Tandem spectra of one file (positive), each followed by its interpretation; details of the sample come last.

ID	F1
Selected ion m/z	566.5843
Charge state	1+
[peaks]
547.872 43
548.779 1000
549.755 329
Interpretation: The ion is C37H76NO2+. A better scan would help confirm this. Retention 59.8 min.

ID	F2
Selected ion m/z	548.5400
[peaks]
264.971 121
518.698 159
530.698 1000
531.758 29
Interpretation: The ion is C36H70NO2+. A better scan would help confirm this. Much of the strong signal is not assigned to this ion. Retention 59.7 min.

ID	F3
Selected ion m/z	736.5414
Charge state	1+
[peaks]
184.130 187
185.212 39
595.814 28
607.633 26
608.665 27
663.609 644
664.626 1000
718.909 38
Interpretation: Ion formula probably C51H71NNaO+. A better scan would help confirm this. Much of the strong signal is not assigned to this ion. Retention 59.7 min.

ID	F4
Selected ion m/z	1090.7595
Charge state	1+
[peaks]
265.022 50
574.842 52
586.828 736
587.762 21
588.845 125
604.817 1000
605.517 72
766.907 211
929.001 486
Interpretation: The ion is C58H108NO17+. A better scan would help confirm this. Much of the strong signal is not assigned to this ion. Retention 59.9 min.

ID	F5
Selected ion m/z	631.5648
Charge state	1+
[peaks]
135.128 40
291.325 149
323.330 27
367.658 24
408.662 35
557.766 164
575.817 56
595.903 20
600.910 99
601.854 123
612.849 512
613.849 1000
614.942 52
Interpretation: Likely inorganic or metal-containing ion. Retention 60.0 min.

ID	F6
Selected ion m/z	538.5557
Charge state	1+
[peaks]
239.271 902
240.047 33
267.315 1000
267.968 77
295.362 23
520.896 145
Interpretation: The ion is C35H72NO2+. A better scan would help confirm this. Much of the strong signal is not assigned to this ion. Retention 59.9 min.

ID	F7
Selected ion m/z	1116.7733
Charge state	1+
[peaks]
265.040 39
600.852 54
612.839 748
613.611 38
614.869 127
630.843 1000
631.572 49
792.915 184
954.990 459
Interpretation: Ion formula probably C60H110NO17+. A better scan would help confirm this. Much of the strong signal is not assigned to this ion. Retention 59.8 min.

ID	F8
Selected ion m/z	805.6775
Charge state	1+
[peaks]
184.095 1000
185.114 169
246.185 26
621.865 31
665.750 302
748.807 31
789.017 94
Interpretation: Ion formula probably C45H94N2O7P+. A better scan would help confirm this. Retention 60.0 min.

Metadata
Species: Homo sapiens
Mass spectrometer: LTQ Orbitrap Velos
Study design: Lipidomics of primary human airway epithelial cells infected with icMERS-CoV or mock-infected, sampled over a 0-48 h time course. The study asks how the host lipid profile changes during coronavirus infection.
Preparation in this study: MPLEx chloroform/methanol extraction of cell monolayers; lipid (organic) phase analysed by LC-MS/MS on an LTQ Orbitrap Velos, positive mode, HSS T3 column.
Run details: method: lipidomics LC-MS/MS positive mode, HSS T3 column, LTQ Orbitrap Velos; time: 36 h; material: primary human airway epithelial cells; treatment: mock infection
Project: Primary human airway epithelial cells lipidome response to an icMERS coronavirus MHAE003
